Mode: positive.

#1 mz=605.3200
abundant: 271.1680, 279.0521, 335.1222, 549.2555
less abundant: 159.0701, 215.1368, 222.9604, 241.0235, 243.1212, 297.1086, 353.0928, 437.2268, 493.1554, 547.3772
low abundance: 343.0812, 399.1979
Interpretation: Composition C33H51O6P2+; not identified further. A better scan would help confirm this. tR 33.9 min.

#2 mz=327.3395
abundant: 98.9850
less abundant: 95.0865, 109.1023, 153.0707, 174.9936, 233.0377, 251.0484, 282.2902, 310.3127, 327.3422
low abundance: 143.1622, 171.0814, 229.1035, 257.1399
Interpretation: Tentative composition C20H43N2O+. A better scan would help confirm this. tR 32.2 min.

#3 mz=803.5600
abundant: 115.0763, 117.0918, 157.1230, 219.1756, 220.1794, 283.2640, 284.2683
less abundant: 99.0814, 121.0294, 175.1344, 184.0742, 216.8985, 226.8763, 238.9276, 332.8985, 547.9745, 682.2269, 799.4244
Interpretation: Small ions: 117.0918 C6H13O2+, 115.0763 C6H11O2+, 99.0814 C6H11O+. tR 33.2 min.

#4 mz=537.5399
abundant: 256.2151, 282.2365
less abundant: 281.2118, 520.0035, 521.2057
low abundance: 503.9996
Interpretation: Tentative composition C34H69N2O2+. A better scan would help confirm this. tR 32.9 min.

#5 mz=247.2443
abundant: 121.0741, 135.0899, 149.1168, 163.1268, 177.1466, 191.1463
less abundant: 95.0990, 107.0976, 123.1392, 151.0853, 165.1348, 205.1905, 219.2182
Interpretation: Composition C18H31+; not identified further. A better scan would help confirm this. Much of the strong signal is not assigned to this ion. tR 32.7 min.

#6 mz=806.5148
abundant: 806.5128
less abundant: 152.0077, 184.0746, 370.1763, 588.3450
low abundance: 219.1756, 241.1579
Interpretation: Tentatively CC(C)Cc1cc(Cn2c(=O)n(Cc3cc(CC(C)C)c(O)c(C(C)(C)C)c3)c(=O)n(Cc3cc(CC(C)C)c(O)c(C(C)(C)C)c3)c2=O)cc(C(C)(C)C)c1O or a related isomer (C48H69N3O6, [M+Na]+). Likely class: Benzene and substituted derivatives. (p = 0.51). tR 33.9 min.
Peaks: 152.0077 = C3H3N3NaO3+; 184.0746 = C10H11NNaO+; 219.1756 = C15H23O+; 241.1579 = C15H22NaO+; 370.1763 = C18H25N3NaO4+; 588.3450 = C33H47N3NaO5+; 806.5128 = precursor
Chance of each structure for C48H69N3O6 [M+Na]+: 0.30 Irganox 3114, CC(C)(C)c1cc(Cn2c(=O)n(Cc3cc(C(C)(C)C)c(O)c(C(C)(C)C)c3)c(=O)n(Cc3cc(C(C)(C)C)c(O)c(C(C)(C)C)c3)c2=O)cc(C(C)(C)C)c1O; 0.03 CC(C)Cc1cc(Cn2c(=O)n(Cc3cc(CC(C)C)c(O)c(C(C)(C)C)c3)c(=O)n(Cc3cc(CC(C)C)c(O)c(C(C)(C)C)c3)c2=O)cc(C(C)(C)C)c1O; 0.67 other

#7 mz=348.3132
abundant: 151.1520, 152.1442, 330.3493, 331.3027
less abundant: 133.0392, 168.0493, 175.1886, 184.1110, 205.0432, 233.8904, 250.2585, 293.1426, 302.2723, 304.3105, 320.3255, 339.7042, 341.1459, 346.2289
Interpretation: No confident match or formula. tR 32.0 min.

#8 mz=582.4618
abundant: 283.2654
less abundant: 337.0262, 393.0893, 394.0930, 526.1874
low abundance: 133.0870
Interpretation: Candidate ion formulas, none certain: C30H64NO9+ (44% of fragment height). tR 32.6 min.

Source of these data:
Organism: Mus musculus
Mass spectrometer: LTQ Orbitrap Velos
Preparation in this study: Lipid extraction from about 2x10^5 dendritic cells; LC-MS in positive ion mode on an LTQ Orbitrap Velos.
Time: 12 h
Method: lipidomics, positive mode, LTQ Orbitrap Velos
Treatment: mock inoculum
Material: dendritic cells
Data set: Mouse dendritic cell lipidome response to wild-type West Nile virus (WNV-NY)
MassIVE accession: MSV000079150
